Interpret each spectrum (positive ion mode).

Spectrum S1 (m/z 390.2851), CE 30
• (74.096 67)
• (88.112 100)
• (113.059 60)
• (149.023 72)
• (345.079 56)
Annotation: Ion formula probably C20H40NO6+. Another ion of the same compound would help confirm this. Estimated probability 0.76. The spectrum may be mixed. Retention time: 2.4 min.
Peak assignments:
- m/z 149.023 C8H5O3+
- m/z 113.059 C6H9O2+
- m/z 88.112 C5H14N+
- m/z 74.096 C4H12N+

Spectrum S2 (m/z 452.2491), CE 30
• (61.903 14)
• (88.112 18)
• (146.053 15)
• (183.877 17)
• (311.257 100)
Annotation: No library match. Ranked ion formulas (unconfirmed): C20H38NO10+ 0.37. Fragments with one fitting formula: 88.112 C5H14N+. The spectrum may be mixed. Retention time: 2.3 min.

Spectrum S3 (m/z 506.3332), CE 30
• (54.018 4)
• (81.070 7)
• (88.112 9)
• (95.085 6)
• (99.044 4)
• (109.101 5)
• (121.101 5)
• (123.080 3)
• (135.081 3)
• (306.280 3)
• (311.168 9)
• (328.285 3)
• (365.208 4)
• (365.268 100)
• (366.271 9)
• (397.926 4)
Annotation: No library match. No confident formula. Fragments with one fitting formula: 95.085 C7H11+, 88.112 C5H14N+, 81.070 C6H9+. The spectrum may be mixed. Retention time: 2.7 min.

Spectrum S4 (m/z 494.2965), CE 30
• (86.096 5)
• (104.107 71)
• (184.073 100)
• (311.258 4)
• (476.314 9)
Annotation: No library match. No confident formula. Fragments with one fitting formula: 104.107 C5H14NO+, 86.096 C5H12N+. Commonly read as 104.107 (choline), though other structures fit. The spectrum may be mixed. Retention time: 2.2 min.

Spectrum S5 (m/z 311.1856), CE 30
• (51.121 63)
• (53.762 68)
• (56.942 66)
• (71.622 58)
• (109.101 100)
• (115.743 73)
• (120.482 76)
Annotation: Ion formula probably C17H27O5+. A better scan would help confirm this. Some main peaks are unassigned, so the spectrum may be mixed. The spectrum may be mixed. Retention time: 2.1 min.

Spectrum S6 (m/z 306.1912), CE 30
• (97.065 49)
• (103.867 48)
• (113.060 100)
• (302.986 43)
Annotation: Ion formula probably C14H28NO6+. Estimated probability 0.54. The spectrum may be mixed. Retention time: 2.8 min.
Peak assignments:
- m/z 113.060 C6H9O2+
- m/z 97.065 C6H9O+

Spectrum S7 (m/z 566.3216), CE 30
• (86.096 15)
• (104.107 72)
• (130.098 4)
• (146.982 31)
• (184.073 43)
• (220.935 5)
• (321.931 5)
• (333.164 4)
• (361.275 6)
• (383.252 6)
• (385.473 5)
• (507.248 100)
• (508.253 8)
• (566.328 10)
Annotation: Probably LPC 20:4, C28H50NO7P, as [M+Na]+. Estimated probability 0.87. Retention time: 2.3 min.
Peak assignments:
- m/z 507.248 C25H41NaO7P+ loss of C3H9N
- m/z 146.982 C2H5NaO4P+
- m/z 104.107 C5H14NO+
- m/z 86.096 C5H12N+

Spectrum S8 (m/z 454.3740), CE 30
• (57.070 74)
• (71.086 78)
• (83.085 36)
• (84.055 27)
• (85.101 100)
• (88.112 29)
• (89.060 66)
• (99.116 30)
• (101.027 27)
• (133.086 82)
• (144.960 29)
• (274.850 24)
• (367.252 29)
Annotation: Ion formula probably C23H52NO7+. Estimated probability 0.80. Retention time: 2.4 min.
Peak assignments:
- m/z 133.086 C6H13O3+
- m/z 99.116 C7H15+
- m/z 89.060 C4H9O2+
- m/z 85.101 C6H13+
- m/z 83.085 C6H11+
- m/z 71.086 C5H11+
- m/z 57.070 C4H9+

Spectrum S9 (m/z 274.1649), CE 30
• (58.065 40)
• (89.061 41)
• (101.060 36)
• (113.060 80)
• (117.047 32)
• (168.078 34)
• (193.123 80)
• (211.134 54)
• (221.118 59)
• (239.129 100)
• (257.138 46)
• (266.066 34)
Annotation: Composition C13H24NO5+; not identified further. A better scan would help confirm this. Retention time: 2.6 min.

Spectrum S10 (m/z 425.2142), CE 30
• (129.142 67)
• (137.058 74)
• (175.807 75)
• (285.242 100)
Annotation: Ion formula probably C20H34NaO8+. Another ion of the same compound would help confirm this. Estimated probability 0.75. Retention time: 2.2 min.
Peak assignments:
- m/z 285.242 C17H33O3+
- m/z 137.058 C6H10NaO2+

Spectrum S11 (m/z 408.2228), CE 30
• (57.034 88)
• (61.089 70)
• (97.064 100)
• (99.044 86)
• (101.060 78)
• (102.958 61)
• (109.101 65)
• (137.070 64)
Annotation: Ion formula probably C18H34NO9+. Another ion of the same compound would help confirm this. Estimated probability 0.77. The spectrum may be mixed. Retention time: 2.4 min.
Peak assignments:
- m/z 109.101 C8H13+
- m/z 101.060 C5H9O2+
- m/z 99.044 C5H7O2+
- m/z 97.064 C6H9O+
- m/z 57.034 C3H5O+

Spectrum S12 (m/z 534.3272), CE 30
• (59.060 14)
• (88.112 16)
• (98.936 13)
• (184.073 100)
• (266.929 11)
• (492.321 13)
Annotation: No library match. No confident formula. Fragments with one fitting formula: 88.112 C5H14N+, 59.060 C2H7N2+. Retention time: 2.8 min.

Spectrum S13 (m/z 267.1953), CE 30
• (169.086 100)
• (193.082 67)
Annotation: Ion formula probably C16H27O3+. A better scan would help confirm this. Estimated probability 0.89. The spectrum may be mixed. Retention time: 2.4 min.
Possible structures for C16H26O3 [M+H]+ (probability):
- 4-hydroxy-6-undecylpyran-2-one, CCCCCCCCCCCc1cc(O)cc(=O)o1 21%
- Fupyrone A, CCC(C)CC(C)CC(C)c1cc(O)c(C)c(=O)o1 3%
- CC(=O)OC(C)CCC1=C(C)C(=O)CC(C)C1(C)C 3%
- none of these 73%
Peak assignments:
- m/z 169.086 C9H13O3+ loss of C7H14

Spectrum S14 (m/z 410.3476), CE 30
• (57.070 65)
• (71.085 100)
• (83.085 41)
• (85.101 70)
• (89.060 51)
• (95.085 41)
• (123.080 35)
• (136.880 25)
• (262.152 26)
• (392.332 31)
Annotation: Ion C21H48NO6+, likely [M+NH4]+ of C21H44O6; structure open. Likely class: Organooxygen compounds. Estimated probability 0.72. Retention time: 2.4 min.
Possible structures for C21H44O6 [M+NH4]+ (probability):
- 2-[2-[2-[2-(2-undecoxyethoxy)ethoxy]ethoxy]ethoxy]ethanol, CCCCCCCCCCCOCCOCCOCCOCCOCCO 30%
- CCC(C)CCCCCCCOCCOCCOCCOCCOCCO 5%
- none of these 65%
Peak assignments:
- m/z 123.080 C8H11O+
- m/z 95.085 C7H11+
- m/z 85.101 C6H13+
- m/z 83.085 C6H11+
- m/z 71.085 C5H11+
- m/z 57.070 C4H9+

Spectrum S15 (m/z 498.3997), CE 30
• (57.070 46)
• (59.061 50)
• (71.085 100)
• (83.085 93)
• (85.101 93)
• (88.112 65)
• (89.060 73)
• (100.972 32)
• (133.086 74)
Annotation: Ion formula probably C25H56NO8+. Likely class: Organooxygen compounds. Estimated probability 0.85. Retention time: 2.2 min.
Peak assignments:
- m/z 133.086 C6H13O3+
- m/z 89.060 C4H9O2+
- m/z 85.101 C6H13+
- m/z 83.085 C6H11+
- m/z 71.085 C5H11+
- m/z 57.070 C4H9+

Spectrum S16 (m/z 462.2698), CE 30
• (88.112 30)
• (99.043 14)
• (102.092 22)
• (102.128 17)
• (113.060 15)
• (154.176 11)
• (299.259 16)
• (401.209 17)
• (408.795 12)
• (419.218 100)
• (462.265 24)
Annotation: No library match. No confident formula. Fragments with one fitting formula: 99.043 C5H7O2+, 88.112 C5H14N+. The spectrum may be mixed. Retention time: 2.5 min.

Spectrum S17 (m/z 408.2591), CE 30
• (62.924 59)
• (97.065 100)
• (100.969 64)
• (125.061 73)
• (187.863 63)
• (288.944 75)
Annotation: Ion formula probably C19H38NO8+. A better scan would help confirm this. Some main peaks are unassigned, so the spectrum may be mixed. The spectrum may be mixed. Retention time: 2.3 min.

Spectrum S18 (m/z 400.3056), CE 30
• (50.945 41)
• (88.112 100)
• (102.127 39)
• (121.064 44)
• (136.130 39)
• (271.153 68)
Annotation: Ion formula probably C22H42NO5+. A better scan would help confirm this. Estimated probability 0.88. The spectrum may be mixed. Retention time: 2.3 min.
Peak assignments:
- m/z 271.153 C14H23O5+
- m/z 102.127 C6H16N+
- m/z 88.112 C5H14N+

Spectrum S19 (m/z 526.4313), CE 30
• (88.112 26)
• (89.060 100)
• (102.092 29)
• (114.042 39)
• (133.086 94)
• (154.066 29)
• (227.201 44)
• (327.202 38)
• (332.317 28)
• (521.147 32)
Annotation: Composition C27H60NO8+; not identified further. Likely class: Organooxygen compounds. A better scan would help confirm this. Estimated probability 0.97. The spectrum may be mixed. Retention time: 2.5 min.
Peak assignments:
- m/z 227.201 C14H27O2+

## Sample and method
Source: Caenorhabditis elegans
Instrument: Thermo Orbitrap ID-X Tribrid
Material: whole worms (day 1 adults)
Method: positive mode lipidomics, C18
Genotype: wild type
Medium: NGM plates with OP50, 51 mM NaCl
Time: day 1 adult
Run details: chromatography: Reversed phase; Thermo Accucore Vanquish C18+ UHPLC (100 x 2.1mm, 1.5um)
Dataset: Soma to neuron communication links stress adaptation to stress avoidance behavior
